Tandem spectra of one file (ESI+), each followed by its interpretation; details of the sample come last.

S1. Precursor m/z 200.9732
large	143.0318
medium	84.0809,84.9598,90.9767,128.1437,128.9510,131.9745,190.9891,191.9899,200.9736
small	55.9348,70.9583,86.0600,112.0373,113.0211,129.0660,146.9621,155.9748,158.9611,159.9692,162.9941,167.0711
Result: Likely iron adduct ion: FeC5H7NO4+. This scan alone may not settle the call. (p = 0.91). Retention 0.2 min.

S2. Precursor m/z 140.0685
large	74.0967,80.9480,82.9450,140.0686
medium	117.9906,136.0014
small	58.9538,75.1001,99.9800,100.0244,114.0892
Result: The ion is C5H11NNaO2+. This ion alone may not settle the call. Much of the strong signal is not assigned to this ion. Retention 0.2 min.

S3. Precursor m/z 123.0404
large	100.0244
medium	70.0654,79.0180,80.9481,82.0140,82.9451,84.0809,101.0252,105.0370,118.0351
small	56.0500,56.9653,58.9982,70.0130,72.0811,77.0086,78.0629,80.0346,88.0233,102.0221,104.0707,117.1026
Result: Likely magnesium adduct ion: MgC4H7N2O+. This scan alone may not settle the call. (p = 0.90). Retention 0.2 min.

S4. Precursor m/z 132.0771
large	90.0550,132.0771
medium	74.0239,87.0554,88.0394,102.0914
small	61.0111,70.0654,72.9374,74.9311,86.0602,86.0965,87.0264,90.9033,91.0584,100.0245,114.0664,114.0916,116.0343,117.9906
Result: Likely Creatine, CN(CC(=O)O)C(=N)N (C4H9N3O2, [M+H]+). Class: Carboxylic acids and derivatives. (p = 0.85). Retention 0.3 min.
Structure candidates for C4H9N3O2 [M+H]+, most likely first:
- Creatine, CN(CC(=O)O)C(=N)N (85%)
- other (15%)
Peak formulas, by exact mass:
- 74.0239 = C2H4NO2+ (loss of C2H6N2)
- 87.0554 = C3H7N2O+ (loss of CH3NO)
- 88.0394 = C3H6NO2+ (loss of CH4N2)
- 90.0550 = C3H8NO2+ (loss of CH2N2)
- 132.0771 = C4H10N3O2+ (precursor)

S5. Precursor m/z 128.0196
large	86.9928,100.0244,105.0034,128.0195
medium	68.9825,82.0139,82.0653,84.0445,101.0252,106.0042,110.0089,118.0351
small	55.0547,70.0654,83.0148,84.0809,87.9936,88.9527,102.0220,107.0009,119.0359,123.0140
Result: Likely magnesium adduct ion: MgC3H6NO3+. (p = 0.73). Retention 0.3 min.

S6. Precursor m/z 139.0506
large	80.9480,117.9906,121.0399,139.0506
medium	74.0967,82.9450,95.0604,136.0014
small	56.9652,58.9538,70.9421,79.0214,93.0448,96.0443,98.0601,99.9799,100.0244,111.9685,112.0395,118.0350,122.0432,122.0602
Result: [M+H]+ of C6H6N2O2; best candidate, uncertain: Urocanic acid, O=C(O)C=Cc1cnc[nH]1. Retention 0.3 min.

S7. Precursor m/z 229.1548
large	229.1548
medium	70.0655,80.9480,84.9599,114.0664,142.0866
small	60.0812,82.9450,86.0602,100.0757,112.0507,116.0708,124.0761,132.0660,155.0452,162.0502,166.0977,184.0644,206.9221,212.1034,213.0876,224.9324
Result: Likely formula C11H20N2O3 ([M+H]+, ion C11H21N2O3+). Retention 0.3 min.

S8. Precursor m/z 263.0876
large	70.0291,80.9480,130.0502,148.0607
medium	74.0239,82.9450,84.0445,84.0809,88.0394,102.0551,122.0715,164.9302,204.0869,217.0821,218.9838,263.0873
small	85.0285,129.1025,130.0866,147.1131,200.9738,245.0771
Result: Likely formula C9H14N2O7 ([M+H]+, ion C9H15N2O7+). (p = 0.99). Retention 0.3 min.
Structure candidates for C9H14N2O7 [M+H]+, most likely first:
- beta-Asp-Glu, NC(CC(=O)NC(CCC(=O)O)C(=O)O)C(=O)O (20%)
- Asp-Glu, NC(CC(=O)O)C(=O)NC(CCC(=O)O)C(=O)O (11%)
- Glutamylaspartate, NC(CCC(=O)NC(CC(=O)O)C(=O)O)C(=O)O (4%)
- other (65%)
Peak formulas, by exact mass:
- 70.0291 = C3H4NO+ (loss of C6H11NO6)
- 74.0239 = C2H4NO2+ (loss of C7H11NO5)
- 84.0445 = C4H6NO+ (loss of C5H9NO6)
- 84.0809 = C5H10N+ (loss of C4H5NO7)
- 85.0285 = C4H5O2+ (loss of C5H10N2O5)
- 88.0394 = C3H6NO2+ (loss of C6H9NO5)
- 102.0551 = C4H8NO2+ (loss of C5H7NO5)
- 129.1025 = C6H13N2O+ (loss of C3H2O6)
- 130.0502 = C5H8NO3+ (loss of C4H7NO4)
- 130.0866 = C6H12NO2+ (loss of C3H3NO5)
- 147.1131 = C6H15N2O2+ (loss of C3O5)
- 148.0607 = C5H10NO4+ (loss of C4H5NO3)
- 204.0869 = C8H14NO5+ (loss of CHNO2)
- 217.0821 = C8H13N2O5+ (loss of CH2O2)
- 245.0771 = C9H13N2O6+ (loss of H2O)
- 263.0873 = C9H15N2O7+ (precursor)

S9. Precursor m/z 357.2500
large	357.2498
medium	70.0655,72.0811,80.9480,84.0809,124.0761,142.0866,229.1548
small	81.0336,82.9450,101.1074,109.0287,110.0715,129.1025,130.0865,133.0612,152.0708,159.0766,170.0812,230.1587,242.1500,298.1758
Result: Tentative composition C17H33N4O4+. This scan alone may not settle the call. (p = 0.75). Retention 0.3 min.
Structure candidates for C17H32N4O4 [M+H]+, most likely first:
- Leu-Lys-Pro, CC(C)CC(N)C(=O)NC(CCCCN)C(=O)N1CCCC1C(=O)O (3%)
- Pro-Lys-Ile, CCC(C)C(NC(=O)C(CCCCN)NC(=O)C1CCCN1)C(=O)O (3%)
- Lys-Pro-Ile, CCC(C)C(NC(=O)C1CCCN1C(=O)C(N)CCCCN)C(=O)O (3%)
- Lys-Ile-Pro, CCC(C)C(NC(=O)C(N)CCCCN)C(=O)N1CCCC1C(=O)O (3%)
- other (88%)
Peak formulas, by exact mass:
- 70.0655 = C4H8N+
- 72.0811 = C4H10N+
- 81.0336 = C5H5O+
- 84.0809 = C5H10N+
- 101.1074 = C5H13N2+
- 109.0287 = C6H5O2+
- 110.0715 = C5H8N3+
- 124.0761 = C7H10NO+
- 129.1025 = C6H13N2O+
- 130.0865 = C6H12NO2+
- 133.0612 = C4H9N2O3+
- 142.0866 = C7H12NO2+
- 152.0708 = C8H10NO2+
- 159.0766 = C6H11N2O3+ (loss of C11H22N2O)
- 170.0812 = C8H12NO3+ (loss of C9H21N3O)
- 229.1548 = C11H21N2O3+ (loss of C6H12N2O)
- 242.1500 = C11H20N3O3+ (loss of C6H13NO)
- 298.1758 = C14H24N3O4+ (loss of C3H9N)
- 357.2498 = C17H33N4O4+ (precursor)

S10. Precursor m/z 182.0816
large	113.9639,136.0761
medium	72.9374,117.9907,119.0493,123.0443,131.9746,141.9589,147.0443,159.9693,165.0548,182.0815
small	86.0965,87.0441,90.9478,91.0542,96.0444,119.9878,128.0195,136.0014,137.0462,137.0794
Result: The ion is C9H12NO3+. Much of the strong signal is not assigned to this ion. Retention 0.3 min.

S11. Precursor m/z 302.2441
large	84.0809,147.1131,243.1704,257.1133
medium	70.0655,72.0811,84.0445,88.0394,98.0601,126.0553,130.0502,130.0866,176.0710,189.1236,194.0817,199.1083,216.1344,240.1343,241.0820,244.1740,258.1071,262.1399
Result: Tentative composition C15H32N3O3+. (p = 0.74). Retention 0.3 min.
Peak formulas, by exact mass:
- 70.0655 = C4H8N+
- 72.0811 = C4H10N+
- 84.0445 = C4H6NO+
- 84.0809 = C5H10N+
- 88.0394 = C3H6NO2+
- 98.0601 = C5H8NO+
- 126.0553 = C6H8NO2+ (loss of C9H24N2O)
- 130.0502 = C5H8NO3+ (loss of C10H24N2)
- 130.0866 = C6H12NO2+ (loss of C9H20N2O)
- 147.1131 = C6H15N2O2+ (loss of C9H17NO)
- 189.1236 = C8H17N2O3+ (loss of C7H15N)
- 216.1344 = C9H18N3O3+ (loss of C6H14)
- 243.1704 = C12H23N2O3+ (loss of C3H9N)

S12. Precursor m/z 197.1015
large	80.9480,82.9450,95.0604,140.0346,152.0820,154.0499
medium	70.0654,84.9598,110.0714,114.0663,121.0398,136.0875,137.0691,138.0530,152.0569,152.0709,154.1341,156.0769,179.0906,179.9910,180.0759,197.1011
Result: Tentative composition C6H14N4NaO2+. Much of the strong signal is not assigned to this ion. Retention 0.3 min.

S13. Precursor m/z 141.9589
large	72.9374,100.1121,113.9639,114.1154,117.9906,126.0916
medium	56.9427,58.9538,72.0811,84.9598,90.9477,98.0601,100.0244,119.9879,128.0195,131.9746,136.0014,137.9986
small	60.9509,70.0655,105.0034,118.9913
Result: Losses from the precursor: CO to 113.9639. Formula: undetermined. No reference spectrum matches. Retention 0.3 min.

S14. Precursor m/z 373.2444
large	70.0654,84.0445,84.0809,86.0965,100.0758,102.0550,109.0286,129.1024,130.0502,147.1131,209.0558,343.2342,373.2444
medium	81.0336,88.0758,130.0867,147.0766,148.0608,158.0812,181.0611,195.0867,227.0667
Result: Tentative composition C17H33N4O5+. This scan alone may not settle the call. (p = 0.83). Retention 0.3 min.
Peak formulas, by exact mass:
- 70.0654 = C4H8N+
- 81.0336 = C5H5O+
- 84.0445 = C4H6NO+
- 84.0809 = C5H10N+
- 86.0965 = C5H12N+
- 88.0758 = C4H10NO+
- 100.0758 = C5H10NO+
- 102.0550 = C4H8NO2+
- 109.0286 = C6H5O2+
- 129.1024 = C6H13N2O+
- 130.0502 = C5H8NO3+
- 130.0867 = C6H12NO2+
- 147.0766 = C5H11N2O3+
- 147.1131 = C6H15N2O2+
- 148.0608 = C5H10NO4+
- 158.0812 = C7H12NO3+
- 181.0611 = C8H9N2O3+ (loss of C9H24N2O2)
- 343.2342 = C16H31N4O4+ (loss of CH2O)
- 373.2444 = C17H33N4O5+ (precursor)

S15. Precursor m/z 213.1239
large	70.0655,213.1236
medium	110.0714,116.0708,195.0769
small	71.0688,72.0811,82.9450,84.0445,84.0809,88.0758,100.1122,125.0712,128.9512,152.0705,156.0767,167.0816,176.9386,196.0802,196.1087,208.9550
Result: Tentatively Pro-Pro, O=C(O)C1CCCN1C(=O)C1CCCN1 or a related isomer (C10H16N2O3, [M+H]+). Class: Carboxylic acids and derivatives. (p = 0.55). Retention 0.3 min.
Structure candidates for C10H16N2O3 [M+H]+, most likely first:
- Pro-Pro, O=C(O)C1CCCN1C(=O)C1CCCN1 (55%)
- other (45%)
Peak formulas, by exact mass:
- 70.0655 = C4H8N+ (loss of C6H9NO3)
- 72.0811 = C4H10N+ (loss of C6H7NO3)
- 84.0445 = C4H6NO+ (loss of C6H11NO2)
- 84.0809 = C5H10N+ (loss of C5H7NO3)
- 88.0758 = C4H10NO+ (loss of C6H7NO2)
- 116.0708 = C5H10NO2+ (loss of C5H7NO)
- 125.0712 = C6H9N2O+ (loss of C4H8O2)
- 167.0816 = C8H11N2O2+ (loss of C2H6O)
- 213.1236 = C10H17N2O3+ (precursor)

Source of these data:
Organism: Mus musculus
MS platform: Q Exactive
Treatment: mono-colonized with Lactobacillus plantarum
Material: feces
Data set: Mono-Colonized GF Reporter Mice
